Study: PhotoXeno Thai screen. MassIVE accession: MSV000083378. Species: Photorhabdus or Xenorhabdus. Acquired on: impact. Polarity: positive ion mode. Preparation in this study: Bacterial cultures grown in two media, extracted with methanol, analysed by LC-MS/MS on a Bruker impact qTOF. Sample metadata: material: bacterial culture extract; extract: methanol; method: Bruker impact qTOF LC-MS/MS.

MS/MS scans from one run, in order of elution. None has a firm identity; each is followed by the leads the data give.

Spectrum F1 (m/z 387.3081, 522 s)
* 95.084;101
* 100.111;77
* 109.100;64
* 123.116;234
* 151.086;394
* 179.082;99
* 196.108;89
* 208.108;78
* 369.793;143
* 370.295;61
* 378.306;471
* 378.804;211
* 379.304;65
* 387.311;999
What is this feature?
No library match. No confident formula. By mass alone: 100.111 C6H14N+.

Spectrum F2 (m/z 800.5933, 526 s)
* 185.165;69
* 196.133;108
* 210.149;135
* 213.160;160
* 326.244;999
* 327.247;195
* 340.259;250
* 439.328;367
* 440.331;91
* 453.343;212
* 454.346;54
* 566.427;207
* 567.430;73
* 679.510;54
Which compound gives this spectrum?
Ion C44H78N7O6+, likely [M+H]+ of C44H77N7O6; structure open.
Peak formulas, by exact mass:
185.165 C10H21N2O+
196.133 C11H18NO2+
210.149 C12H20NO2+
213.160 C11H21N2O2+
Possible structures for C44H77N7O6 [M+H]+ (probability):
0.15 Rhabdopeptide 5, CNC(CC(C)C)C(=O)N(C)C(C(=O)NC(C(=O)N(C)C(C(=O)N(C)C(C(=O)N(C)C(C(=O)NCCc1ccccc1)C(C)C)C(C)C)C(C)C)C(C)C)C(C)C
0.05 CNC(CC(C)C)C(=O)NC(C(=O)N(C)C(C(=O)N(C)C(C(=O)N(C)C(C(=O)N(C)C(C(=O)NCCc1ccccc1)C(C)C)C(C)C)C(C)C)C(C)C)C(C)C
0.05 CC(C)C(NC(=O)C(C(C)C)N(C)C)C(=O)N(C)C(C(=O)N(C)C(C(=O)N(C)C(C(=O)N(C)C(C(=O)NCCc1ccccc1)C(C)C)C(C)C)C(C)C)C(C)C (in silico)
0.75 not listed

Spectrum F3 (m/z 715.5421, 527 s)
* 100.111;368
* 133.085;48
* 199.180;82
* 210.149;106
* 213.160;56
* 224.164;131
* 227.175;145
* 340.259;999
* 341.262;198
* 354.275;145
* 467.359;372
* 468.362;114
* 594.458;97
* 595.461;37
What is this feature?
Tentative composition C40H71N6O5+.
Peak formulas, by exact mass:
100.111 C6H14N+
199.180 C11H23N2O+
210.149 C12H20NO2+
213.160 C11H21N2O2+
224.164 C13H22NO2+

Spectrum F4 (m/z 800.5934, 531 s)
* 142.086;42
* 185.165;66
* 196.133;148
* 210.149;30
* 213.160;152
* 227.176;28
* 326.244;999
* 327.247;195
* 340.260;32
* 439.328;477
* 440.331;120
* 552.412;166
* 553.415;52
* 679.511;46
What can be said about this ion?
Ion C44H78N7O6+, likely [M+H]+ of C44H77N7O6; structure open. Class: Carboxylic acids and derivatives.
Peak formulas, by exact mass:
142.086 C7H12NO2+
185.165 C10H21N2O+
196.133 C11H18NO2+
213.160 C11H21N2O2+
Possible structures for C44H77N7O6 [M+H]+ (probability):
0.12 CNC(C(=O)NC(C(=O)N(C)C(C(=O)N(C)C(C(=O)N(C)C(C(=O)N(C)C(CC(C)C)C(=O)NCCc1ccccc1)C(C)C)C(C)C)C(C)C)C(C)C)C(C)C (in silico)
0.06 Rhabdopeptide 5, CNC(CC(C)C)C(=O)N(C)C(C(=O)NC(C(=O)N(C)C(C(=O)N(C)C(C(=O)N(C)C(C(=O)NCCc1ccccc1)C(C)C)C(C)C)C(C)C)C(C)C)C(C)C
0.82 not listed

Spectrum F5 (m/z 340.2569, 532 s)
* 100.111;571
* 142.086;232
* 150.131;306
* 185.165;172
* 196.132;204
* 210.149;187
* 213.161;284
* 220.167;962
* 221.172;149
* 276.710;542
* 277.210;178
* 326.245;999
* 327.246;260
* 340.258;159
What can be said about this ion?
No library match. Ranked ion formulas (unconfirmed): C18H34N3O3+, score 0.20. By mass alone: 100.111 C6H14N+.

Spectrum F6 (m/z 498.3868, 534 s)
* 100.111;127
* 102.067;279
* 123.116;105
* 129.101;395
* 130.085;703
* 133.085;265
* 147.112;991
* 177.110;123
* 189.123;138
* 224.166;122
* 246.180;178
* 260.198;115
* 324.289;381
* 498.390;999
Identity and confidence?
Ion C27H52N3O5+, likely [M+H]+ of C27H51N3O5; structure open. A better scan would help confirm this.
Peak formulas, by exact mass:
100.111 C6H14N+
102.067 C3H8N3O+
123.116 C9H15+
129.101 C6H13N2O+
130.085 C6H12NO2+
147.112 C6H15N2O2+
189.123 C8H17N2O3+
224.166 C13H22NO2+
246.180 C11H24N3O3+
324.289 C20H38NO2+ loss of C7H14N2O3
498.390 C27H52N3O5+ (precursor)

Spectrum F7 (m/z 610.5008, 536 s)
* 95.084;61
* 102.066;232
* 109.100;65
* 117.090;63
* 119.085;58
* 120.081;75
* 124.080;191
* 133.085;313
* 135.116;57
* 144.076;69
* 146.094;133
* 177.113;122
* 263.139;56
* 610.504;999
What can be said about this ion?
Ion formula C36H68NO6+; adduct and structure open. A better scan would help confirm this.
Peak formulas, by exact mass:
95.084 C7H11+
109.100 C8H13+
117.090 C6H13O2+
119.085 C9H11+
135.116 C10H15+
263.139 C19H19O+
610.504 C36H68NO6+ (precursor)

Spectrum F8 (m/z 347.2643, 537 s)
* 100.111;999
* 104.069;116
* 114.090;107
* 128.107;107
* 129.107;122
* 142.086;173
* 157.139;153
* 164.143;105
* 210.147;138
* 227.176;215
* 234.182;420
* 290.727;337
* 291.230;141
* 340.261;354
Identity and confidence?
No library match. No confident formula. By mass alone: 164.143 C11H18N+, 104.069 C4H10NO2+, 100.111 C6H14N+.

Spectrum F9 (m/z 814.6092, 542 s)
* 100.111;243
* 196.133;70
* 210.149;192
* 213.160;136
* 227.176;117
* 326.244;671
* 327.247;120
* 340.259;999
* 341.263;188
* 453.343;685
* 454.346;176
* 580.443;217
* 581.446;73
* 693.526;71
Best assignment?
Tentative composition C45H80N7O6+.
Peak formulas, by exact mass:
100.111 C6H14N+
196.133 C11H18NO2+
210.149 C12H20NO2+
213.160 C11H21N2O2+

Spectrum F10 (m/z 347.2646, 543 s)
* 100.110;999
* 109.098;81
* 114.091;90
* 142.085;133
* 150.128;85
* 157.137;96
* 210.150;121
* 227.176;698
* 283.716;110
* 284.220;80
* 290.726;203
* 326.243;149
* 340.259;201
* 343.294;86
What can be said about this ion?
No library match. No confident formula. By mass alone: 150.128 C10H16N+, 100.110 C6H14N+.

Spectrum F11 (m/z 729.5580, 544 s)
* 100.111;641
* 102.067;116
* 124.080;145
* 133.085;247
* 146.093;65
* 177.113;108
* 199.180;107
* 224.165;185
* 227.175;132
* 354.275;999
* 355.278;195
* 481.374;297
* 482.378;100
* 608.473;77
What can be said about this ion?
Ion C41H73N6O5+, likely [M+H]+ of C41H72N6O5; structure open. Class: Carboxylic acids and derivatives.
Peak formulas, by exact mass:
100.111 C6H14N+
102.067 C3H8N3O+
199.180 C11H23N2O+
224.165 C13H22NO2+
Possible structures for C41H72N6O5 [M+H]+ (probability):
0.06 CNC(CC(C)C)C(=O)N(C)C(CC(C)C)C(=O)NC(C(=O)N(C)C(CC(C)C)C(=O)N(C)C(CC(C)C)C(=O)NCCc1ccccc1)C(C)C
0.06 CNC(CC(C)C)C(=O)NC(C(=O)N(C)C(CC(C)C)C(=O)N(C)C(CC(C)C)C(=O)N(C)C(CC(C)C)C(=O)NCCc1ccccc1)C(C)C (in silico)
0.88 not listed

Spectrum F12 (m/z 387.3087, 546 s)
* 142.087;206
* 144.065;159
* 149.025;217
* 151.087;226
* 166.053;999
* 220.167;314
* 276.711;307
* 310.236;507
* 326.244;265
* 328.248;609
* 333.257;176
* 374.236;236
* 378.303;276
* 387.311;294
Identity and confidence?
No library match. No confident formula. By mass alone: 142.087 C7H12NO2+.

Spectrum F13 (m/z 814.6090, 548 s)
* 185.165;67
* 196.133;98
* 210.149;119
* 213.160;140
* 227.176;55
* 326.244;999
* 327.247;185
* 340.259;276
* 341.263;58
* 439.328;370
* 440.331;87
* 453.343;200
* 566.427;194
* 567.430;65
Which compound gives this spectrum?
Tentative composition C45H80N7O6+.
Peak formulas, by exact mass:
185.165 C10H21N2O+
196.133 C11H18NO2+
210.149 C12H20NO2+
213.160 C11H21N2O2+

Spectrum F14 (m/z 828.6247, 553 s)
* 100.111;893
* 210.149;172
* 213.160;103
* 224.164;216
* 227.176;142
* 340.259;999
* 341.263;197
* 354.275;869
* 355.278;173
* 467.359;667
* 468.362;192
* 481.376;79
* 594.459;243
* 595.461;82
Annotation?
Tentative composition C46H82N7O6+.
Peak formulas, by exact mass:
100.111 C6H14N+
210.149 C12H20NO2+
213.160 C11H21N2O2+
224.164 C13H22NO2+

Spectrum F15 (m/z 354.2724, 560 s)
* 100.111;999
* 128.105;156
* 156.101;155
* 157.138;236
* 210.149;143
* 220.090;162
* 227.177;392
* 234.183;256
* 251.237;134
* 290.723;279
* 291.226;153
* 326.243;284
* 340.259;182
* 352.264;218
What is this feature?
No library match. Ranked ion formulas (unconfirmed): C19H36N3O3+, score 0.20. Mass differences fit C2H4 to 326.243. By mass alone: 100.111 C6H14N+.
